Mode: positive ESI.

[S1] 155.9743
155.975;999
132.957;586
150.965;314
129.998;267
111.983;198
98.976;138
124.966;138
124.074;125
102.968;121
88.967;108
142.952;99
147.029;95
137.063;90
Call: Reads as inorganic or metal-containing ion. Confidence 0.80. tR 0.7 min.

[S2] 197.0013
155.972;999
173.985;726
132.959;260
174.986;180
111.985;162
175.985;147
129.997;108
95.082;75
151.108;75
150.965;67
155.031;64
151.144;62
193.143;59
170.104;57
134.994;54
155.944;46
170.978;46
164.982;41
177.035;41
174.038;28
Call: Reads as inorganic or metal-containing ion. Confidence 0.80. tR 0.7 min.

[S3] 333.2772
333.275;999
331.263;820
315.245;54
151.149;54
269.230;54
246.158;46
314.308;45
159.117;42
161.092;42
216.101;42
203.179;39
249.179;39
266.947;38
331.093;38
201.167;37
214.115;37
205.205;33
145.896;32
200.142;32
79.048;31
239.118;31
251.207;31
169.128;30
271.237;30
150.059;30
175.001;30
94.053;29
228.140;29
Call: Best ion formula, uncertain: C22H37O2+. This scan alone may not settle the call. tR 0.7 min.

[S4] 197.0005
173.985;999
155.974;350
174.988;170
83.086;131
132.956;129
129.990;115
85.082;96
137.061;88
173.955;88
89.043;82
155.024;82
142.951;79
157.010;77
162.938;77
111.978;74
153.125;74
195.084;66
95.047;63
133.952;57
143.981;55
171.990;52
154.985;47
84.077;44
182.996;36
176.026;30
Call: Reads as inorganic or metal-containing ion. This scan alone may not settle the call. Confidence 0.78. tR 0.7 min.

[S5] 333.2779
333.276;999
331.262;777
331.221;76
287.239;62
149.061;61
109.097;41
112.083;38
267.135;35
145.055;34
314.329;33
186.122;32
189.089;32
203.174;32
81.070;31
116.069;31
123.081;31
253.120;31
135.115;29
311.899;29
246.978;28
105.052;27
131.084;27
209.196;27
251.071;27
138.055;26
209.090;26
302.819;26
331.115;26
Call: Composition C20H38NaO2+; not identified further. This ion alone may not settle the call. tR 0.7 min.

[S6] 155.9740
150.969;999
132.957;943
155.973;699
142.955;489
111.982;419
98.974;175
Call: Reads as inorganic or metal-containing ion. Confidence 0.80. tR 0.8 min.

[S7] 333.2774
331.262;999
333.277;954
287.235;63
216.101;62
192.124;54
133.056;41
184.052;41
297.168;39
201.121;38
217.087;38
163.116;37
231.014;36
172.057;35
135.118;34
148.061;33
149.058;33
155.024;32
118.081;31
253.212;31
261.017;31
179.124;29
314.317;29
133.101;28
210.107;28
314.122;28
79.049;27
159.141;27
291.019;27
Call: Composition C20H38NaO2+; not identified further. This ion alone may not settle the call. tR 0.8 min.

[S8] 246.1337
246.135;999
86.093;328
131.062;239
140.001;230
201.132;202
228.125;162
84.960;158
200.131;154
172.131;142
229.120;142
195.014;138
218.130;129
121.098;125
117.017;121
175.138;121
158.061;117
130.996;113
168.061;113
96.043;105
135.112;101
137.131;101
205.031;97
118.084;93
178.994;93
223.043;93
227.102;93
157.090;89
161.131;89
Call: Best ion formula, uncertain: C11H20NO5+. This scan alone may not settle the call. tR 0.8 min.

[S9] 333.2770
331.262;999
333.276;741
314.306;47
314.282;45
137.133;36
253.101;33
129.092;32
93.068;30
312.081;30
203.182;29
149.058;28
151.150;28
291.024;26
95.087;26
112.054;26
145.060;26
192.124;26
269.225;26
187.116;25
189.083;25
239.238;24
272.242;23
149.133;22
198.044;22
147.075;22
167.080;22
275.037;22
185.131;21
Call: Composition C20H38NaO2+; not identified further. This ion alone may not settle the call. tR 0.8 min.

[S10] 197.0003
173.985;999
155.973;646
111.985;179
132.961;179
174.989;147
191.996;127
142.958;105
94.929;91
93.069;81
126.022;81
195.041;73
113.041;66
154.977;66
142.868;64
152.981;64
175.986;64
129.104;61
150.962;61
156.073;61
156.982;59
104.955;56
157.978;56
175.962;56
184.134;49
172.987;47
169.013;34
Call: Reads as inorganic or metal-containing ion. Confidence 0.80. tR 0.8 min.

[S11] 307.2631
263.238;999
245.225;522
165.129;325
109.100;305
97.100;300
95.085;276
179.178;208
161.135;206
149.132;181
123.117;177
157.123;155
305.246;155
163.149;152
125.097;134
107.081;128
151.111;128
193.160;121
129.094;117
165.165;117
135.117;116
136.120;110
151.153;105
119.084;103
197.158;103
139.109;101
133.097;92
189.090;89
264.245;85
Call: Tentatively ethenyl (9Z,12Z)-octadeca-9,12-dienoate, C=COC(=O)CCCCCCCC=CCC=CCCCCC or a related isomer (C20H34O2, [M+H]+). Confidence 0.70. tR 0.8 min.
Structure candidates for C20H34O2 [M+H]+, most likely first: ethenyl (9Z,12Z)-octadeca-9,12-dienoate, C=COC(=O)CCCCCCCC=CCC=CCCCCC: 0.70 | none of these: 0.30
Peaks: 263.238 = C18H31O+ loss of C2H4O | 245.225 = C18H29+ loss of C2H6O2 | 193.160 = C13H21O+ | 179.178 = C13H23+ | 165.165 = C12H21+ | 163.149 = C12H19+ | 157.123 = C9H17O2+ | 151.111 = C10H15O+ | 149.132 = C11H17+ | 135.117 = C10H15+ | 123.117 = C9H15+ | 119.084 = C9H11+ | 109.100 = C8H13+ | 97.100 = C7H13+ | 95.085 = C7H11+

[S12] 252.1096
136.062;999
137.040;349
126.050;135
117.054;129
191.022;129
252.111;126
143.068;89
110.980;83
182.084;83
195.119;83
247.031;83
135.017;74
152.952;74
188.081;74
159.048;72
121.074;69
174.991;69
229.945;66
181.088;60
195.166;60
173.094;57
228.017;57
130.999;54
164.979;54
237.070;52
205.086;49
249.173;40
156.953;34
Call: Ion C10H14N5O3+, likely [M+H]+ of C10H13N5O3; structure open. This scan alone may not settle the call. Confidence 0.81. tR 0.8 min.
Structure candidates for C10H13N5O3 [M+H]+, most likely first: cordycepin, Nc1ncnc2c1ncn2C1OC(CO)CC1O: 0.32 | Oxetanocin A, Nc1ncnc2c1ncn2C1OC(CO)C1CO: 0.04 | 5'-deoxyadenosine, CC1OC(n2cnc3c(N)ncnc32)C(O)C1O: 0.03 | none of these: 0.61
Peaks: 252.111 = C10H14N5O3+ (precursor) | 136.062 = C5H6N5+ | 117.054 = C5H9O3+

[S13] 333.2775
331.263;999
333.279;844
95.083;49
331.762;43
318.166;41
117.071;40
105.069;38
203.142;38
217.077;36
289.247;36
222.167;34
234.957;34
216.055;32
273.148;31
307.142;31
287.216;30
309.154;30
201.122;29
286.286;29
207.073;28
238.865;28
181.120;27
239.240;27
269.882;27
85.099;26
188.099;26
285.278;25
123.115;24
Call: Tentative formulas, best first: C22H37O2+, score 0.27. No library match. tR 0.8 min.

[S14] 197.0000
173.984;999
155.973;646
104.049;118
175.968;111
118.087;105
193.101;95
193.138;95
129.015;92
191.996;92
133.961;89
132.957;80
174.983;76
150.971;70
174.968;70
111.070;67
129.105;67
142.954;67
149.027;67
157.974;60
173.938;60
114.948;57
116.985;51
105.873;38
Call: Reads as inorganic or metal-containing ion. Confidence 0.80. tR 0.8 min.

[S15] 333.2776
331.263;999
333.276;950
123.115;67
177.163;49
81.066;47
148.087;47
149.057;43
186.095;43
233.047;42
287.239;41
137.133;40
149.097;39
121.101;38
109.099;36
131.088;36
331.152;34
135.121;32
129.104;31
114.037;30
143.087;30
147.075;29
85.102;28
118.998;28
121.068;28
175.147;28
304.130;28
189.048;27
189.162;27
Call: Composition C20H38NaO2+; not identified further. This ion alone may not settle the call. tR 0.8 min.

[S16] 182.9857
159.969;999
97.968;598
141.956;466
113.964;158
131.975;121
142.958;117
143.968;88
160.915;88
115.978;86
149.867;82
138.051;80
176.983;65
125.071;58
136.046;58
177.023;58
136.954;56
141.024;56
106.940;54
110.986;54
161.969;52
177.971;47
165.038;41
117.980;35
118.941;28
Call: Reads as inorganic or metal-containing ion. Confidence 0.80. tR 0.8 min.

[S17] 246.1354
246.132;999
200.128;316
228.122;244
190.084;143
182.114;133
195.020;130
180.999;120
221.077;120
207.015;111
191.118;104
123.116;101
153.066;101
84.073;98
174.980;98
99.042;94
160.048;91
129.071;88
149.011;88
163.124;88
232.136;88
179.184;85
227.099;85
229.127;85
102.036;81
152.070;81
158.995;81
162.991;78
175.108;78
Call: Best ion formula, uncertain: C11H20NO5+. tR 0.8 min.

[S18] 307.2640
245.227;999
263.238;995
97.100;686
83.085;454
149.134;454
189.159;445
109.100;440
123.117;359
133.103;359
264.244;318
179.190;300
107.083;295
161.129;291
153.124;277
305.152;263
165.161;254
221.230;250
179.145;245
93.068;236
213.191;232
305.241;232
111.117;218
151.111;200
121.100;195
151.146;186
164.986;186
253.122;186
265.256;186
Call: Composition C20H35O2+; not identified further. Some main peaks are unassigned, so the spectrum may be mixed. tR 0.8 min.

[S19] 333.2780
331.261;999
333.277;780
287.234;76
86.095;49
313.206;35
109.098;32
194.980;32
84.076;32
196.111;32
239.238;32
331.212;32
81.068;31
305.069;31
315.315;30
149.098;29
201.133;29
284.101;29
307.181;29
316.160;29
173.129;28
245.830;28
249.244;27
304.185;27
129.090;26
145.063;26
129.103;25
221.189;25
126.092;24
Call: Composition C20H38NaO2+; not identified further. This ion alone may not settle the call. tR 0.8 min.

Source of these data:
Species: Mus musculus
Instrument: maXis
Preparation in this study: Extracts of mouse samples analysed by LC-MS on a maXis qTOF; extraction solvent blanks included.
Model: MUP-uPA
Genotype: Iga knockout
Dataset: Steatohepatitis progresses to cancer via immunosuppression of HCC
